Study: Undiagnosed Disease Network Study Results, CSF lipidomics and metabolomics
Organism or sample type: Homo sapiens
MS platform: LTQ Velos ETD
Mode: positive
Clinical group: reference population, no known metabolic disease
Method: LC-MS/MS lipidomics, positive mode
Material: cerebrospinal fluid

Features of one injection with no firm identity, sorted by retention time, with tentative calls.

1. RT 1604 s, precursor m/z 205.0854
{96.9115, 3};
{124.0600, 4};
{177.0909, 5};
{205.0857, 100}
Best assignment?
Tentative composition C12H13O3+.

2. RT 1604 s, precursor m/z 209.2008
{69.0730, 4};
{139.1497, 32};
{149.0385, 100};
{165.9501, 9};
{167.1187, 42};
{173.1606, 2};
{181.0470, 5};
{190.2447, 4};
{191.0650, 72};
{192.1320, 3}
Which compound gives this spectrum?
Tentative composition C13H25N2+. This scan alone may not settle the call. Some main peaks are unassigned, so the spectrum may be mixed.

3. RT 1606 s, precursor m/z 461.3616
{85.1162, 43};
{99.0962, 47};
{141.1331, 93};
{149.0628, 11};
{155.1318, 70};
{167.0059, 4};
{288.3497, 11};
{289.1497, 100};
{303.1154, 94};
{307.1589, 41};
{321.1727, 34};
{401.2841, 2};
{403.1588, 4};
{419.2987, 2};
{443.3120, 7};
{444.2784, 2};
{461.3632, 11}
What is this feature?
Tentative composition C29H49O4+. This scan alone may not settle the call. Some main peaks are unassigned, so the spectrum may be mixed.

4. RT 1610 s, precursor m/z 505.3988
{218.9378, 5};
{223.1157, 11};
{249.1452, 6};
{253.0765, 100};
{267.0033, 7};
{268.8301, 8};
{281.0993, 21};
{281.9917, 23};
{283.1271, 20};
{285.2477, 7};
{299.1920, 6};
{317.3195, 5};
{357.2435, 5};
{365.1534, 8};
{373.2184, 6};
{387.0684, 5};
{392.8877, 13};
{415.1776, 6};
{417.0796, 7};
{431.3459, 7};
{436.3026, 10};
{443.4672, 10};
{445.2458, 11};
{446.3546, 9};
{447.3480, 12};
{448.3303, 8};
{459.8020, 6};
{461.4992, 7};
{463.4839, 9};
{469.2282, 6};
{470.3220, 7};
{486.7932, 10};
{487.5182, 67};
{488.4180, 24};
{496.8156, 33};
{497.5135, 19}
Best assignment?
Tentative composition C30H53N2O4+. This scan alone may not settle the call.

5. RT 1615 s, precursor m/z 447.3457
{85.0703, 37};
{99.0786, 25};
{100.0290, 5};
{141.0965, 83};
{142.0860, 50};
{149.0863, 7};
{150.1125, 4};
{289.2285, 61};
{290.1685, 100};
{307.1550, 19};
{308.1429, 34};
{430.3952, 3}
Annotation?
The ion is C28H47O4+. This scan alone may not settle the call. Some main peaks are unassigned, so the spectrum may be mixed.

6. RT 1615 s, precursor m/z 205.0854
{100.0843, 4};
{177.0903, 6} C11H13O2+;
{187.0750, 5} C12H11O2+;
{187.1057, 4};
{205.0856, 100} C12H13O3+ precursor
Best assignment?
Likely formula C12H12O3 ([M+H]+, ion C12H13O3+).

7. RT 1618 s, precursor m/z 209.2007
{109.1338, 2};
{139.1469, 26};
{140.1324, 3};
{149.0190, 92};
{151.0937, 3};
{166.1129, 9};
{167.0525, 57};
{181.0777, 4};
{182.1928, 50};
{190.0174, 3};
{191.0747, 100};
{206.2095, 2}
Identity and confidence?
The ion is C13H25N2+. This scan alone may not settle the call. Some main peaks are unassigned, so the spectrum may be mixed.

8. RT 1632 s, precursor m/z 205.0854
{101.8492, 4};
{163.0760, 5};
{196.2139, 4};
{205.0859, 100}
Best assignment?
Tentative composition C12H13O3+.

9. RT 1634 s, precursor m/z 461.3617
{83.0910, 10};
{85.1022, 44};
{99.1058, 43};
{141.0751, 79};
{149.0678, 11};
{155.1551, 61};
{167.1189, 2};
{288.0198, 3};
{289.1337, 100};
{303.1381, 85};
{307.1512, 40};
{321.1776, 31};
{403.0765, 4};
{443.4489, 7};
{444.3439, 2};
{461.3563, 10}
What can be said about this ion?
By mass alone: 155.1551 C9H19N2+, 85.1022 C6H13+.

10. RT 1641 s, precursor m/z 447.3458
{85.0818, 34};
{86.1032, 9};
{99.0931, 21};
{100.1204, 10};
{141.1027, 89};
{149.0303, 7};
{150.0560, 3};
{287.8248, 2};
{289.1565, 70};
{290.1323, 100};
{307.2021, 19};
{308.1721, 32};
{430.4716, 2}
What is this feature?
Tentative composition C28H47O4+. This scan alone may not settle the call. Some main peaks are unassigned, so the spectrum may be mixed.

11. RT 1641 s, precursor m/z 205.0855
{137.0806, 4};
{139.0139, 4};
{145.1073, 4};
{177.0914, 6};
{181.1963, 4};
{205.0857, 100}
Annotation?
Tentative composition C12H13O3+.

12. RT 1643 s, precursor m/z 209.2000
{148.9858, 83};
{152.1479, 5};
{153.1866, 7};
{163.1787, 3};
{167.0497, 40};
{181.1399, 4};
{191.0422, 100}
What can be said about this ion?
Tentative composition C13H25N2+. This scan alone may not settle the call. Some main peaks are unassigned, so the spectrum may be mixed.

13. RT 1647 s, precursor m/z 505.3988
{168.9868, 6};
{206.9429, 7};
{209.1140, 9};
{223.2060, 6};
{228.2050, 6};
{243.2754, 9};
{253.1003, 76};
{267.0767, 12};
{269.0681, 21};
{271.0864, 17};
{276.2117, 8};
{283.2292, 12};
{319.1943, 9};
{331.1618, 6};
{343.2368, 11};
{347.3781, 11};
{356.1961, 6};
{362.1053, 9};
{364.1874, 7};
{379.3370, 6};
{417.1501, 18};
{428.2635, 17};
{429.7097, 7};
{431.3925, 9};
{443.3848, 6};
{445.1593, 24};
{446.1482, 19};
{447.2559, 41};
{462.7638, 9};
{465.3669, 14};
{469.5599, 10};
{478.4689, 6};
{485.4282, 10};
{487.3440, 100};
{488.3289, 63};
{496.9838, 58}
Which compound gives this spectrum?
Tentative composition C30H53N2O4+. This scan alone may not settle the call.

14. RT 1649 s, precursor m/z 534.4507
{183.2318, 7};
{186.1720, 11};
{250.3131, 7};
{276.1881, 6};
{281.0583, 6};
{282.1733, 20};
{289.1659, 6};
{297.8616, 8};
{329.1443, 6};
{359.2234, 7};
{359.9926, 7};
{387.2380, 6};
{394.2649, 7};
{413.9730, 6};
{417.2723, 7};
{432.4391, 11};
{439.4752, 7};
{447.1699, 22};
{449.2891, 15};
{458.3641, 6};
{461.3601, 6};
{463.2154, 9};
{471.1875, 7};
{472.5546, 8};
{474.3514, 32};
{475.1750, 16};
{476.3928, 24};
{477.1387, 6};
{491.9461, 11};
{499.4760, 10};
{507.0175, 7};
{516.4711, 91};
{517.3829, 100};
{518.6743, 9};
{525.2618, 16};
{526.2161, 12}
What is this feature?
Tentative composition C33H60NO4+. This scan alone may not settle the call.

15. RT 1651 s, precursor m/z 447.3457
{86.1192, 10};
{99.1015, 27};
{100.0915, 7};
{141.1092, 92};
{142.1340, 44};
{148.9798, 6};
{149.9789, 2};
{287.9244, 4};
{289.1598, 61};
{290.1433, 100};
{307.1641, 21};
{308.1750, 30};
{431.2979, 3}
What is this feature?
Tentative composition C28H47O4+. This scan alone may not settle the call. Some main peaks are unassigned, so the spectrum may be mixed.

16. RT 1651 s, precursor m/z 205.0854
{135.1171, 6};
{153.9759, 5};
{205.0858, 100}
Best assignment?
Tentative composition C12H13O3+. This scan alone may not settle the call.
